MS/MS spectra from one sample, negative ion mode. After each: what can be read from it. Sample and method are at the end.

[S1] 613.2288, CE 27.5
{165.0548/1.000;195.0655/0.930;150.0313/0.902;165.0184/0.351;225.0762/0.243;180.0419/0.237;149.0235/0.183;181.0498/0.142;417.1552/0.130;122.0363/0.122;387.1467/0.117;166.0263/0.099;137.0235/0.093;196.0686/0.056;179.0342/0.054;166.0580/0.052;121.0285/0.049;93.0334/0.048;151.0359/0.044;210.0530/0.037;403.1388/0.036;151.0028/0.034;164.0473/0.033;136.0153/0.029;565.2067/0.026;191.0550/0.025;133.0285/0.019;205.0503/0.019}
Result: Tentative composition C32H37O12-. The call may need more than this one scan.

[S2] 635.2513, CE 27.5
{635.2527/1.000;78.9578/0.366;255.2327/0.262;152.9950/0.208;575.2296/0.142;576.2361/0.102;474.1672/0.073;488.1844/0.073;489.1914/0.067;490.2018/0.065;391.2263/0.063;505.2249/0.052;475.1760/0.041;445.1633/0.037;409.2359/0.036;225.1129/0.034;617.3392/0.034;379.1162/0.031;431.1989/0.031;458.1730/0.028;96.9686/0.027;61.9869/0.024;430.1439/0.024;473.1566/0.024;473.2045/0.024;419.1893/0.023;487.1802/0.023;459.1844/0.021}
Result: The ion is C36H35N4O7-. Class: Tetrapyrroles and derivatives. Estimated probability 0.93.
Fragment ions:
- 225.1129 = C12H17O4-
- 391.2263 = C24H29N3O2-•
- 431.1989 = C26H27N2O4-
- 458.1730 = C26H24N3O5-
- 474.1672 = C26H24N3O6-
- 475.1760 = C28H27O7-
- 489.1914 = C29H29O7-
- 575.2296 = C34H31N4O5-
- 635.2527 = C36H35N4O7- (precursor)

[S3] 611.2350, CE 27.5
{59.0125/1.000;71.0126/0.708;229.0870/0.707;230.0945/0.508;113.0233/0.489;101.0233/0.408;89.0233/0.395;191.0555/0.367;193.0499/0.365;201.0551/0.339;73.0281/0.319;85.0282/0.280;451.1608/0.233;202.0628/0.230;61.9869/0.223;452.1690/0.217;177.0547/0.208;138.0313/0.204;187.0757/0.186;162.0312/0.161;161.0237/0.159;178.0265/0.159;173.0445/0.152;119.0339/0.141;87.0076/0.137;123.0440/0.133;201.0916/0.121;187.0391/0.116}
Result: Low-mass fragments fit 138.0313 C5H4N3O2-.

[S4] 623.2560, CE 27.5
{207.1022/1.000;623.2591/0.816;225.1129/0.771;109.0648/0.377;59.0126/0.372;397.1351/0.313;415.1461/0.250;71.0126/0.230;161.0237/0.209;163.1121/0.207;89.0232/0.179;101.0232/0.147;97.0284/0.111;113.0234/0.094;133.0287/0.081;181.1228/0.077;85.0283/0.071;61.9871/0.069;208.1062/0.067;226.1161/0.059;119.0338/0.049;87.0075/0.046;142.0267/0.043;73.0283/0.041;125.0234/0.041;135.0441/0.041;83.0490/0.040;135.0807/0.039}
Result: Tentative composition C27H43O16-. Estimated probability 0.81.
Fragment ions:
- 133.0287 = C8H5O2-
- 161.0237 = C9H5O3-
- 163.1121 = C11H15O-
- 181.1228 = C11H17O2-
- 207.1022 = C12H15O3-
- 225.1129 = C12H17O4-
- 397.1351 = C15H25O12-
- 415.1461 = C15H27O13-
- 623.2591 = C27H43O16- (precursor)

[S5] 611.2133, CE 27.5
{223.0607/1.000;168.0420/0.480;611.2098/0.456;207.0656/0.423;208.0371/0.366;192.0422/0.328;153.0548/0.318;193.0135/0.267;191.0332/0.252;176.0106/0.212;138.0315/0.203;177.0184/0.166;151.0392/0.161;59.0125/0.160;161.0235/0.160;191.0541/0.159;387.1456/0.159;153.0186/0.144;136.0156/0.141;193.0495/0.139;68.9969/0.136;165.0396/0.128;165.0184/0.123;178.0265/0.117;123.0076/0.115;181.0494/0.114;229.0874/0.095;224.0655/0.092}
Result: Low-mass fragments fit 168.0420 C6H6N3O3-, 138.0315 C5H4N3O2-.

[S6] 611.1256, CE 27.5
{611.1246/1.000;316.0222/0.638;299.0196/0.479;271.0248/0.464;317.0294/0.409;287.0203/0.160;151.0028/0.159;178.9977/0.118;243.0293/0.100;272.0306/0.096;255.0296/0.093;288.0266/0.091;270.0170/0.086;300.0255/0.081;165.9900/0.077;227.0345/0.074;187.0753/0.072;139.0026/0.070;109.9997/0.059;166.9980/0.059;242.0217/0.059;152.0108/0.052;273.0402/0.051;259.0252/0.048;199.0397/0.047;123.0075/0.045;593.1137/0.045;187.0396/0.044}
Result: [M-H]- of C26H28O17; a weak lead is O=c1c(OC2OCC(O)C(O)C2OC2OC(CO)C(O)C(O)C2O)c(-c2cc(O)c(O)c(O)c2)oc2cc(O)cc(O)c12 or something close to it. Class: Flavonoids. Estimated probability 0.51.
Fragment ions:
- 187.0396 = C11H7O3-
- 199.0397 = C12H7O3-
- 227.0345 = C13H7O4-
- 243.0293 = C13H7O5-
- 259.0252 = C13H7O6-
- 273.0402 = C14H9O6-
- 316.0222 = C15H8O8-•
- 593.1137 = C26H25O16-
- 611.1246 = C26H27O17- (precursor)

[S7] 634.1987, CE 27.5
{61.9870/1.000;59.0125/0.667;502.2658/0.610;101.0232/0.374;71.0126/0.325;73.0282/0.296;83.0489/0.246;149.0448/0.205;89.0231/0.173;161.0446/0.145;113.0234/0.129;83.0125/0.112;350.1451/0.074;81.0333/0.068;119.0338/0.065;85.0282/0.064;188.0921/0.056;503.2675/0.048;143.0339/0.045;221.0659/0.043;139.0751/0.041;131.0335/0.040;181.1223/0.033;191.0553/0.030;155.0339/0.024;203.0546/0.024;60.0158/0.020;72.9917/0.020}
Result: Tentative composition C33H34Cl2N5O4-. Estimated probability 0.83.
Fragment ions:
- 113.0234 = C3H3N3O2-•
- 350.1451 = C20H26Cl2N-

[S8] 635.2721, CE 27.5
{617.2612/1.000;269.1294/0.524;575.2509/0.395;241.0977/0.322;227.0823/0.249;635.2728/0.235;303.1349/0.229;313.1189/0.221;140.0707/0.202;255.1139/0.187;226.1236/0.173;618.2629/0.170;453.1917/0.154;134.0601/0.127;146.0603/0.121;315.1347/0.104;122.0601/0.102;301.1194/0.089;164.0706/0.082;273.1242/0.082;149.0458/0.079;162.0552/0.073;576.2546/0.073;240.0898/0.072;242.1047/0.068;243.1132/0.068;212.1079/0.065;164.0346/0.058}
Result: Tentative composition C33H39N4O9-. Estimated probability 0.77.
Fragment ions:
- 122.0601 = C5H6N4-•
- 134.0601 = C6H6N4-•
- 140.0707 = C5H8N4O-•
- 146.0603 = C7H6N4-•
- 149.0458 = C5H9O5-
- 164.0346 = C8H6NO3-
- 212.1079 = C14H14NO-
- 226.1236 = C15H16NO-
- 227.0823 = C13H11N2O2-
- 241.0977 = C14H13N2O2-
- 255.1139 = C15H15N2O2-
- 269.1294 = C16H17N2O2-
- 273.1242 = C15H17N2O3-
- 301.1194 = C16H17N2O4-
- 303.1349 = C16H19N2O4-
- 313.1189 = C17H17N2O4-
- 315.1347 = C17H19N2O4-
- 453.1917 = C26H29O7-
- 575.2509 = C31H35N4O7-
- 617.2612 = C33H37N4O8-
- 635.2728 = C33H39N4O9- (precursor)

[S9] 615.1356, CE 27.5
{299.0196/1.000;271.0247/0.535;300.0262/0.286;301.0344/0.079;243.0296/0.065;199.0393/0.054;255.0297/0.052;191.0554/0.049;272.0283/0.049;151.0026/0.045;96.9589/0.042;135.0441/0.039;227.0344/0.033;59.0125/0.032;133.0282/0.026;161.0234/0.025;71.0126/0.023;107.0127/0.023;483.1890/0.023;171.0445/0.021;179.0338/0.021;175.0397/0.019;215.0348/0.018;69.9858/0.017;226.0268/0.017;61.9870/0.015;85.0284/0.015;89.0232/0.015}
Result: C29H27O15-; most likely C29H28O15 as [M-H]-. No structure assigned. Class: Flavonoids. Estimated probability 0.80.
Fragment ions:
- 191.0554 = C7H11O6-
- 243.0296 = C13H7O5-

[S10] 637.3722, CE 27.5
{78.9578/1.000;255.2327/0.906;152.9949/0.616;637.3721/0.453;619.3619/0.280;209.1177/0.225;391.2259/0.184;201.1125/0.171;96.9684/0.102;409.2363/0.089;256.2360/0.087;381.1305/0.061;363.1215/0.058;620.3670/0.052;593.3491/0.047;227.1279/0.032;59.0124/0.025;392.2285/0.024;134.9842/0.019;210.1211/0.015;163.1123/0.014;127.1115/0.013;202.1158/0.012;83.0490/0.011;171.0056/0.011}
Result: The ion is C31H58O11P-. Class: Glycerophospholipids. Estimated probability 1.00.
Fragment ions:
- 201.1125 = C10H17O4-
- 209.1177 = C12H17O3-
- 255.2327 = C16H31O2-
- 363.1215 = C15H24O8P-
- 391.2259 = C19H36O6P-
- 409.2363 = C19H38O7P-
- 619.3619 = C31H56O10P-
- 637.3721 = C31H58O11P- (precursor)

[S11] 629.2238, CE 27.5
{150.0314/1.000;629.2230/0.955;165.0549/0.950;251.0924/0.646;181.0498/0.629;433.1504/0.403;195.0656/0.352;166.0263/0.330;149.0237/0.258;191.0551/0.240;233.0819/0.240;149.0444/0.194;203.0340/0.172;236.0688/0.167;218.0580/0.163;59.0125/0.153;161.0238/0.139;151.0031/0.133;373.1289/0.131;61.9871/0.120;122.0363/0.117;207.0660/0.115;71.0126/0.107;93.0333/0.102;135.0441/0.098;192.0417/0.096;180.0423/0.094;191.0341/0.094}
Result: Low-mass fragments fit 166.0263 C6H4N3O3-, 150.0314 C6H4N3O2-, 122.0363 C5H4N3O-.

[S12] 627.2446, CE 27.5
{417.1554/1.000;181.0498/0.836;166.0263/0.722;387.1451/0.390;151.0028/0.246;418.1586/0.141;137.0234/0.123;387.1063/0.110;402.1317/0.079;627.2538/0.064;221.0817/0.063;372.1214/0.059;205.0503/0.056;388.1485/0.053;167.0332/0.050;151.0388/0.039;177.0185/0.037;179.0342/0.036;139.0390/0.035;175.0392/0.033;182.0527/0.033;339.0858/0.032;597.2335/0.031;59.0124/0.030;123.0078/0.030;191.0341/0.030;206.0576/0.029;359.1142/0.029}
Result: Tentative formulas, best first: C27H32FN10O7- 0.86. Top candidate: [M-H]- of C27H33FN10O7. If C27H32FN10O7-: peaks explained: 221.0817 C12H13O4-, 205.0503 C11H9O4-.

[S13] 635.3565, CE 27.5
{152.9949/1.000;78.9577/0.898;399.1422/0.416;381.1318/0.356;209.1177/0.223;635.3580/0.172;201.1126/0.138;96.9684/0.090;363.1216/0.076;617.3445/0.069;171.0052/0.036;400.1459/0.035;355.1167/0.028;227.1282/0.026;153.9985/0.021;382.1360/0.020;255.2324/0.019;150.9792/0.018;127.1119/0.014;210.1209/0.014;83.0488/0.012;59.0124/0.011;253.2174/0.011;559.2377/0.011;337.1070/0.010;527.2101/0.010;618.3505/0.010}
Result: The ion is C31H56O11P-.

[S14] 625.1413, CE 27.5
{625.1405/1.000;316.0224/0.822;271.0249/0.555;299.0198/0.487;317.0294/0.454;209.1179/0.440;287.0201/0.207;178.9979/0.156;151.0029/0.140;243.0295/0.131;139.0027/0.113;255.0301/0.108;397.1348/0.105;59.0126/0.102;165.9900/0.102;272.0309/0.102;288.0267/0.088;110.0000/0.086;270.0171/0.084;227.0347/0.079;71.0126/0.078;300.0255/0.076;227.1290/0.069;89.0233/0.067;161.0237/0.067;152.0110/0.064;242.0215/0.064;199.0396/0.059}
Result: Likely myricetin-3-rutinoside, CC1OC(OCC2OC(Oc3c(-c4cc(O)c(O)c(O)c4)oc4cc(O)cc(O)c4c3=O)C(O)C(O)C2O)C(O)C(O)C1O or a close isomer (C27H30O17, [M-H]-). Class: Flavonoids. Estimated probability 0.78.
Fragment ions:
- 161.0237 = C9H5O3-
- 199.0396 = C12H7O3-
- 209.1179 = C12H17O3-
- 227.0347 = C13H7O4-
- 227.1290 = C12H19O4-
- 243.0295 = C13H7O5-
- 316.0224 = C15H8O8-•
- 625.1405 = C27H29O17- (precursor)

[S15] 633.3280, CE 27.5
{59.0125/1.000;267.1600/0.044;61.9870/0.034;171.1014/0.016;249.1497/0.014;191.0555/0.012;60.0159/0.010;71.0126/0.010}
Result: The ion is C34H49O11-.

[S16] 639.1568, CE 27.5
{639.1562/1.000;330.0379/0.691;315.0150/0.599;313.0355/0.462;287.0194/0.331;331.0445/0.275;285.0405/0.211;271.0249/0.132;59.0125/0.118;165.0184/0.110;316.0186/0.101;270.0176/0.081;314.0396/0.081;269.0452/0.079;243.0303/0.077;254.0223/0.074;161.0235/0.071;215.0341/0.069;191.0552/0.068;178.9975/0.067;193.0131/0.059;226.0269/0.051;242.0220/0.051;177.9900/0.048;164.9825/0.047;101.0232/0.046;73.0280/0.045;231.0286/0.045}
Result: Likely laricitrin 3-O-rutinoside, COc1cc(-c2oc3cc(O)cc(O)c3c(=O)c2OC2OC(COC3OC(C)C(O)C(O)C3O)C(O)C(O)C2O)cc(O)c1O or a close isomer (C28H32O17, [M-H]-). Estimated probability 0.75.
Fragment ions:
- 243.0303 = C13H7O5-
- 269.0452 = C15H9O5-
- 285.0405 = C15H9O6-
- 313.0355 = C16H9O7-
- 330.0379 = C16H10O8-•
- 639.1562 = C28H31O17- (precursor)

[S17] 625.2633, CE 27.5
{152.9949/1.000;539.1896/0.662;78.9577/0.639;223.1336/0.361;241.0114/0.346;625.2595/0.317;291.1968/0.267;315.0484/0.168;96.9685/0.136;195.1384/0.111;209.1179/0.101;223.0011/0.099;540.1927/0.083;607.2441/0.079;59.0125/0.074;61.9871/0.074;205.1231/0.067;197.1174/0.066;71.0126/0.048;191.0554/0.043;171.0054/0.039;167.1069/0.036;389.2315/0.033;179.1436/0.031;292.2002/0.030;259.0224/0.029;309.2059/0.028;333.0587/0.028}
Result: C27H46O14P-; most likely C27H47O14P as [M-H]-. No structure assigned. Estimated probability 0.99.
Fragment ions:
- 191.0554 = C7H11O6-
- 195.1384 = C12H19O2-
- 205.1231 = C13H17O2-
- 209.1179 = C12H17O3-
- 223.0011 = C6H8O7P-
- 223.1336 = C13H19O3-
- 241.0114 = C6H10O8P-
- 291.1968 = C18H27O3-
- 315.0484 = C9H16O10P-
- 539.1896 = C22H36O13P-
- 625.2595 = C27H46O14P- (precursor)

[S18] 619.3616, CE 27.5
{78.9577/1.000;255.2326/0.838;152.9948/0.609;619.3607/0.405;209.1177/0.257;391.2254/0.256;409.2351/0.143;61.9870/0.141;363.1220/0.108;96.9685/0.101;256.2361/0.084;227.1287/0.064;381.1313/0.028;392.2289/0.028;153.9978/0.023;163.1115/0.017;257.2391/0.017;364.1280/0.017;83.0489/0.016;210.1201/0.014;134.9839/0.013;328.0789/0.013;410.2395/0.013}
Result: The ion is C31H56O10P-.

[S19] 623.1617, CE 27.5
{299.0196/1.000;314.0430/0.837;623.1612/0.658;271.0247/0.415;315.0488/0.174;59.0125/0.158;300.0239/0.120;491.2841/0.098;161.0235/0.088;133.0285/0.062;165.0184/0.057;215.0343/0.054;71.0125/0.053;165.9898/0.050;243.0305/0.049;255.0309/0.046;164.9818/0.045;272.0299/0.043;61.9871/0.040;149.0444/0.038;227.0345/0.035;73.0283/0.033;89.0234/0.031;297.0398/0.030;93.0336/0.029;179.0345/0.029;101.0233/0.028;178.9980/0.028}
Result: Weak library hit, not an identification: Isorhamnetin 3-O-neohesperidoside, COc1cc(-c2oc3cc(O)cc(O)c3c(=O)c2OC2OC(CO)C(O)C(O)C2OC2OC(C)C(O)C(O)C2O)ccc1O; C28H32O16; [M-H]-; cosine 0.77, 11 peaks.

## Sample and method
Organism listed for the study: Liriodendron chinense
Instrument: Q Exactive
Title: Reference metabolome of Liriodendron chinense, several tissues, redundant spectra removed
